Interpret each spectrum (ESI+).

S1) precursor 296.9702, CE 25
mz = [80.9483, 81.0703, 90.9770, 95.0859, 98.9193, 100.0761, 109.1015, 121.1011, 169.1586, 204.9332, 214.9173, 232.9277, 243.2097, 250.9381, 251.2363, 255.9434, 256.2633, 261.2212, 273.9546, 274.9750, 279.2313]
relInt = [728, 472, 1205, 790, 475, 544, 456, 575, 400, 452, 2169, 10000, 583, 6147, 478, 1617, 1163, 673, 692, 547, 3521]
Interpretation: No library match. No formula scored well. Small ions: 95.0859 C7H11+. RT = 18 s

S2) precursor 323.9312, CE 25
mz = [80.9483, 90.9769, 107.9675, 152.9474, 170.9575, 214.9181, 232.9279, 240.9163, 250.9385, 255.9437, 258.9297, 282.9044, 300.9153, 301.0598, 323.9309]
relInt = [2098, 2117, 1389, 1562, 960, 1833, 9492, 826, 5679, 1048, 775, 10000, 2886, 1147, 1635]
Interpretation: Reads as inorganic or metal-containing ion. Estimated probability 0.80. RT = 18 s

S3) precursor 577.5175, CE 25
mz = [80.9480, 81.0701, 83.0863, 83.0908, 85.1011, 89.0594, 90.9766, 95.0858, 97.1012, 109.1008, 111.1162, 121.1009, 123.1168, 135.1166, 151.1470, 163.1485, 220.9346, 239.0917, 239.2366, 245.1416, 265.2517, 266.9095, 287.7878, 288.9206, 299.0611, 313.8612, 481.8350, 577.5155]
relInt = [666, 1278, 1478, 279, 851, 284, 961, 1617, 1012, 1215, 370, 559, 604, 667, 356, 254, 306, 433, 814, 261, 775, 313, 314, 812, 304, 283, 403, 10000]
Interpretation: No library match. No formula scored well. Small ions: 163.1485 C12H19+, 135.1166 C10H15+, 123.1168 C9H15+, 121.1009 C9H13+, 109.1008 C8H13+, 97.1012 C7H13+, 95.0858 C7H11+, 89.0594 C4H9O2+, 85.1011 C6H13+, 81.0701 C6H9+. RT = 17 s

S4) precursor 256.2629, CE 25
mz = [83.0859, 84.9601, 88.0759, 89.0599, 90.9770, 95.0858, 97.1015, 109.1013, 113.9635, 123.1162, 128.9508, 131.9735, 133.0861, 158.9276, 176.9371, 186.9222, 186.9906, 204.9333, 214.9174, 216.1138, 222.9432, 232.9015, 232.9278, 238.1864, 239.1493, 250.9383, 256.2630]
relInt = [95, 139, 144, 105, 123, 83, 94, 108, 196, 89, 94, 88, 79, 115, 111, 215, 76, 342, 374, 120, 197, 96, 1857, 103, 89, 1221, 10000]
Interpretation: Ion formula C16H34NO+; adduct and structure open. This ion alone may not settle the call. RT = 14 s

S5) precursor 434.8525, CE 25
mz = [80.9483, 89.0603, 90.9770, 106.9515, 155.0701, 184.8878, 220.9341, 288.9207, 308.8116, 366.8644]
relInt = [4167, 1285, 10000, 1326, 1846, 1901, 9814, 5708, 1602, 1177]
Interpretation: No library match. No formula scored well. Small ions: 155.0701 C8H11O3+, 89.0603 C4H9O2+. RT = 17 s

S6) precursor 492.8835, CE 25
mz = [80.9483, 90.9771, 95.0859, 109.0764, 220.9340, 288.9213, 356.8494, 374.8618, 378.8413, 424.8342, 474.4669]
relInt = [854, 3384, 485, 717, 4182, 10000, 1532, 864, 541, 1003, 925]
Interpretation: Reads as inorganic or metal-containing ion. Estimated probability 0.80. RT = 16 s

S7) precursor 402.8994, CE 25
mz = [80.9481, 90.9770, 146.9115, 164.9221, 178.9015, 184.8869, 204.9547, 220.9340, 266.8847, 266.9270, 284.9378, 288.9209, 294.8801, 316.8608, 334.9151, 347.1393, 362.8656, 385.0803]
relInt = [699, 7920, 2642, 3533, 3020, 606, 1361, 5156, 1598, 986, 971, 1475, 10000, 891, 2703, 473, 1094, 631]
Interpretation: Reads as inorganic or metal-containing ion. Estimated probability 0.80. RT = 14 s

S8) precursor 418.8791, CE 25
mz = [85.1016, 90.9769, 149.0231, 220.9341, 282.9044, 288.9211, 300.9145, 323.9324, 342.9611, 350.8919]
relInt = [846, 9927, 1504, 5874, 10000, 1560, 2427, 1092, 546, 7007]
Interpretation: Reads as inorganic or metal-containing ion. Estimated probability 0.80. RT = 15 s

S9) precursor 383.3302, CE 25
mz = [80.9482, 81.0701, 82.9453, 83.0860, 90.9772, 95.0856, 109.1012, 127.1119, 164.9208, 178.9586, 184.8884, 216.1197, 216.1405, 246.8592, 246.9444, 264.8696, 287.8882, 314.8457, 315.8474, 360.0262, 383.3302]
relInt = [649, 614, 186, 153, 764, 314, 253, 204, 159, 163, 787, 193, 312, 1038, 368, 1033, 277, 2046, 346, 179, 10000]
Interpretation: Best ion formula, uncertain: C27H43O+. This spectrum alone may not be enough to confirm it. RT = 15 s

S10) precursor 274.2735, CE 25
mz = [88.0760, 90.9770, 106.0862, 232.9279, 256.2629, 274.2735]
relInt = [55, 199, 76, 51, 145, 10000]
label = ["C4H10NO+ (C12H26O lost)", "", "C4H12NO2+ (C12H24 lost)", "", "C16H34NO+ (H2O lost)", "C16H36NO2+ (precursor)"]
Interpretation: Ion formula C16H36NO2+; adduct and structure open. Estimated probability 1.00. RT = 16 s.
Candidates, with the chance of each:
- 30% Palmitic acid, CCCCCCCCCCCCCCCC(=O)O as [M+NH4]+
- 20% Lauryldiethanolamine, CCCCCCCCCCCCN(CCO)CCO as [M+H]+
- 6% Methyl pentadecanoate, CCCCCCCCCCCCCCC(=O)OC as [M+NH4]+
- 44% other

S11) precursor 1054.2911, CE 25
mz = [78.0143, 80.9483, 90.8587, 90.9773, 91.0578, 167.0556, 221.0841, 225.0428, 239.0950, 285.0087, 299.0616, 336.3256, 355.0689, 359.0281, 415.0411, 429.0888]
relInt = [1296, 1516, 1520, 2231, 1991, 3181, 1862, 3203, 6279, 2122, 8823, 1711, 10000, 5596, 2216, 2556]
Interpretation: Reads as siloxane background ion. Estimated probability 0.95. RT = 16 s

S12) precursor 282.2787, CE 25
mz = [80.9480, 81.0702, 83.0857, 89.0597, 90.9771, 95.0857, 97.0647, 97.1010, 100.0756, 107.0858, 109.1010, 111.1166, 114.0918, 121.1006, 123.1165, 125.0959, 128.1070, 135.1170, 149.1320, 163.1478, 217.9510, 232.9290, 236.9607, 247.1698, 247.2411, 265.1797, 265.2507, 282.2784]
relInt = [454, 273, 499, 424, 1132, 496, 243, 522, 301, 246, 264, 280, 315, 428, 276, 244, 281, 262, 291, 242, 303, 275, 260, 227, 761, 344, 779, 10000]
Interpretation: Ion formula C18H36NO+; adduct and structure open. RT = 14 s

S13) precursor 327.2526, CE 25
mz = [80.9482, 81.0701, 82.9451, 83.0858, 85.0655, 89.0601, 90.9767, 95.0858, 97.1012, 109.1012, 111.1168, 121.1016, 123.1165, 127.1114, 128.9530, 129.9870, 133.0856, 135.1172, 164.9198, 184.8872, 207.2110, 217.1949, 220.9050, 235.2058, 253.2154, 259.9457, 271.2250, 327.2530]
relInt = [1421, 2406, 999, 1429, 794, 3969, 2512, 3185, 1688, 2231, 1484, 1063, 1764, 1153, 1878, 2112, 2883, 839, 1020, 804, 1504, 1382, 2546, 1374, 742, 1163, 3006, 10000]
label = ["", "C6H9+", "", "C6H11+", "C5H9O+", "", "", "C7H11+", "C7H13+", "C8H13+", "C8H15+", "C9H13+", "C9H15+", "C8H15O+", "", "", "", "C10H15+ (C9H20O4 lost)", "", "", "C15H27+ (C4H8O4 lost)", "C16H25+ (C3H10O4 lost)", "", "C16H27O+ (C3H8O3 lost)", "", "", "", "C19H35O4+ (precursor)"]
Interpretation: Best ion formula, uncertain: C19H35O4+. A better scan would help confirm this. Estimated probability 0.82. The spectrum may be mixed. RT = 15 s

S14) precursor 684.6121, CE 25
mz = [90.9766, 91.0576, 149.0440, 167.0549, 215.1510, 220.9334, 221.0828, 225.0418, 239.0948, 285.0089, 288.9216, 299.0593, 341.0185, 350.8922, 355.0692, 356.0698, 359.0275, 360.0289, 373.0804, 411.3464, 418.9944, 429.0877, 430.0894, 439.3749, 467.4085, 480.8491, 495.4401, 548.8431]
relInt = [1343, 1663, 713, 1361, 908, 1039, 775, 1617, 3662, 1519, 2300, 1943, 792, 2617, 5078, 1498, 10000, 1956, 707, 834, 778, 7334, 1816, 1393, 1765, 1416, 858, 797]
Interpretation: Reads as siloxane background ion. Estimated probability 0.95. The spectrum may be mixed. RT = 16 s

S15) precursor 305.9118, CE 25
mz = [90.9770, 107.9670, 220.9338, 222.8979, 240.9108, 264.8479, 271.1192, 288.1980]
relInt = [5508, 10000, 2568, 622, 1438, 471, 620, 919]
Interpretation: Reads as inorganic or metal-containing ion. Estimated probability 0.80. RT = 15 s

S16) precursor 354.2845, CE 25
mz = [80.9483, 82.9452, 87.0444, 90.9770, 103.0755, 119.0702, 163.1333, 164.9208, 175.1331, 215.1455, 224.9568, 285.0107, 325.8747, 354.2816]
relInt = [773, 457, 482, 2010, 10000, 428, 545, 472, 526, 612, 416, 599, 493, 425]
label = ["", "", "C4H7O2+", "", "C5H11O2+", "C5H11O3+", "C8H19O3+ (C9H21NO3 lost)", "", "C9H19O3+ (C8H21NO3 lost)", "", "", "", "", "C17H40NO6+ (precursor)"]
Interpretation: Best ion formula, uncertain: C17H40NO6+. Estimated probability 0.67. RT = 15 s.
Candidates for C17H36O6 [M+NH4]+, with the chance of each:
- 33% CCCCOCCOCCOCOCCOCCOCCCC
- 67% other

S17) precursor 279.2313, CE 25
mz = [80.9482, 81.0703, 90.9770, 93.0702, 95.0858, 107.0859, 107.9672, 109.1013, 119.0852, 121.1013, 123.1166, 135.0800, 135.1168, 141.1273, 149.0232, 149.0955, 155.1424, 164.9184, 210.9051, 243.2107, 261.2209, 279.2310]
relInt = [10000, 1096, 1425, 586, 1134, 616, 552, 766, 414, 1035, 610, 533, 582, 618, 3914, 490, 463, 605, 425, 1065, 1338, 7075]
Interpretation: Ion formula C18H31O2+; adduct and structure open. The spectrum may be mixed. RT = 17 s

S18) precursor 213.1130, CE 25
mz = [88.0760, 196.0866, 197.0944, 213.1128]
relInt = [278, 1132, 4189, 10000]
label = ["", "C12H10N3+ (NH3 lost)", "C12H11N3+•", "C12H13N4+ (precursor)"]
Interpretation: Likely formula C12H12N4 ([M+H]+, ion C12H13N4+). Estimated probability 0.85. RT = 16 s.
Candidates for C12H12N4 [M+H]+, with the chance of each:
- 12% carbazole-3,6,9-triamine, Nc1ccc2c(c1)c1cc(N)ccc1n2N
- 10% carbazole-2,7,9-triamine, Nc1ccc2c3ccc(N)cc3n(N)c2c1
- 5% 5,10-dihydrophenazine-2,8-diamine, Nc1ccc2c(c1)Nc1cc(N)ccc1N2
- 5% biphenylene-2,3,6,7-tetramine, Nc1cc2c(cc1N)-c1cc(N)c(N)cc1-2
- 68% other

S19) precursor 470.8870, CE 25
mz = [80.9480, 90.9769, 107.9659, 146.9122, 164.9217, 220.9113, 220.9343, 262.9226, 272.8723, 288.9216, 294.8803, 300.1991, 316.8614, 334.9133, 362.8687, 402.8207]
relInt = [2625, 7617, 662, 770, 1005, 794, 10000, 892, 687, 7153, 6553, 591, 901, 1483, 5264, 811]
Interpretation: Reads as inorganic or metal-containing ion. Estimated probability 0.80. RT = 15 s

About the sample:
Organism: Homo sapiens
MS platform: ABI Sciex 6600 TripleTOF
This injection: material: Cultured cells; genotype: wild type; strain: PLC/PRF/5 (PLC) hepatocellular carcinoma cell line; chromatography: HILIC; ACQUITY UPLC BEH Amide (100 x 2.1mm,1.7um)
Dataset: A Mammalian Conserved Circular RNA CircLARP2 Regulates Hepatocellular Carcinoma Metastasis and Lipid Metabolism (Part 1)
